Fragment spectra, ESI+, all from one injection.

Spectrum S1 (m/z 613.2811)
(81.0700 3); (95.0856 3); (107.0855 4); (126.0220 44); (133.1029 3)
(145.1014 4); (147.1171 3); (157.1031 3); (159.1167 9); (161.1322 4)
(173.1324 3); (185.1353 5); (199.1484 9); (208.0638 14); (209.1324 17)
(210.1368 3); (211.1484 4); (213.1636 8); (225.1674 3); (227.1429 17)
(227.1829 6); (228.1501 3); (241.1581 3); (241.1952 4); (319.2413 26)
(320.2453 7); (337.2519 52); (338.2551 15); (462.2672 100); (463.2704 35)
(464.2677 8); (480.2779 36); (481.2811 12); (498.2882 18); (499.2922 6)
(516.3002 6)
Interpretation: Tentatively 3-Sulfocholyltaurine, CC(CCC(=O)NCCS(=O)(=O)O)C1CCC2C3C(O)CC4CC(OS(=O)(=O)O)CCC4(C)C3CC(O)C12C or a related isomer (C26H45NO10S2, [M+NH4]+). Class: Steroids and steroid derivatives. It comes off at 4.4 min.
Ranked candidates for C26H45NO10S2 [M+NH4]+: 3-Sulfocholyltaurine, CC(CCC(=O)NCCS(=O)(=O)O)C1CCC2C3C(O)CC4CC(OS(=O)(=O)O)CCC4(C)C3CC(O)C12C 0.28 | CC(CCC(=O)NCCS(=O)(=O)O)C1CCC2C3C(OS(=O)(=O)O)CC4CC(O)CCC4(C)C3CC(O)C12C 0.14 | CC(CCC(=O)NCCS(=O)(=O)O)C1CCC2C3C(O)CC4CC(O)CCC4(C)C3CC(OS(=O)(=O)O)C12C (in silico) 0.03 | something else 0.55
Peak formulas, by exact mass: m/z 107.0855 C8H11+ | m/z 126.0220 C2H8NO3S+ | m/z 145.1014 C11H13+ | m/z 159.1167 C12H15+ | m/z 185.1353 C11H21S+ | m/z 199.1484 C15H19+ | m/z 208.0638 C7H14NO4S+ | m/z 211.1484 C16H19+ | m/z 213.1636 C16H21+ | m/z 227.1429 C16H19O+ | m/z 227.1829 C14H27S+ | m/z 498.2882 C23H48NO6S2+ | m/z 516.3002 C26H46NO7S+

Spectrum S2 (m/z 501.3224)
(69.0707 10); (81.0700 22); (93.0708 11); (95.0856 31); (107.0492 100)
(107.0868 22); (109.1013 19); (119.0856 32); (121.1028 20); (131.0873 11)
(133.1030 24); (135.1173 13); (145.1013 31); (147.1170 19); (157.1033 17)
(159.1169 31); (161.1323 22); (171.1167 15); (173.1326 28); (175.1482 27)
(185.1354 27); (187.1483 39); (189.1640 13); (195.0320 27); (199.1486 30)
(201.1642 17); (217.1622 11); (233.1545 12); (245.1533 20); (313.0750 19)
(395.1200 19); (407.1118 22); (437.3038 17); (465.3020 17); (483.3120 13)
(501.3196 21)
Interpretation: Composition C30H45O6+; not identified further. This scan alone may not settle the call. It comes off at 4.7 min.
Peak formulas, by exact mass: m/z 69.0707 C5H9+ | m/z 81.0700 C6H9+ | m/z 93.0708 C7H9+ | m/z 95.0856 C7H11+ | m/z 107.0492 C7H7O+ | m/z 107.0868 C8H11+ | m/z 109.1013 C8H13+ | m/z 119.0856 C9H11+ | m/z 135.1173 C10H15+ | m/z 145.1013 C11H13+ | m/z 147.1170 C11H15+ | m/z 159.1169 C12H15+ | m/z 161.1323 C12H17+ | m/z 171.1167 C13H15+ | m/z 173.1326 C13H17+ | m/z 175.1482 C13H19+ | m/z 187.1483 C14H19+ | m/z 189.1640 C14H21+ | m/z 199.1486 C15H19+ | m/z 201.1642 C15H21+ | m/z 233.1545 C15H21O2+ | m/z 245.1533 C16H21O2+ | m/z 437.3038 C29H41O3+ | m/z 465.3020 C30H41O4+ | m/z 483.3120 C30H43O5+ | m/z 501.3196 C30H45O6+ precursor

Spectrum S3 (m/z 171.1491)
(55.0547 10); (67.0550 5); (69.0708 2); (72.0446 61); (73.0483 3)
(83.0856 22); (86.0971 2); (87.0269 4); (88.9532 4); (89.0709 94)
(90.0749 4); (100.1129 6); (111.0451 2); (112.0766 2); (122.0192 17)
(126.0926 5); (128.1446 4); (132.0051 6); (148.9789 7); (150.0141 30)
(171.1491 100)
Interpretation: Tentatively 3-Cyclohexyl-1,1-dimethylurea, CN(C)C(=O)NC1CCCCC1 (C9H18N2O, [M+H]+). It comes off at 4.7 min.
Ranked candidates for C9H18N2O [M+H]+: 3-Cyclohexyl-1,1-dimethylurea, CN(C)C(=O)NC1CCCCC1 0.62 | something else 0.38
Peak formulas, by exact mass: m/z 55.0547 C4H7+ | m/z 67.0550 C5H7+ | m/z 72.0446 C3H6NO+ | m/z 83.0856 C6H11+ | m/z 89.0709 C3H9N2O+ | m/z 100.1129 C6H14N+ | m/z 126.0926 C7H12NO+ | m/z 128.1446 C8H18N+ | m/z 171.1491 C9H19N2O+ precursor

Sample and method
Organism: Mus musculus
Instrument: Q-Exactive
Preparation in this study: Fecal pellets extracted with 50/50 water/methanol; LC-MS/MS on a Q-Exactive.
Cage: 10
Setting: In chamber
Treatment: intermittent hypoxia (IHH)
Material: feces
Time: collection 1
Medium: high-fat diet
Genotype: LDLR knockout
Dose: 4 weeks
Latitude and longitude as deposited: 32.84 N, 117.26 W
Extract: 50/50 water/methanol
Study: Mouse Fecal Metabolites
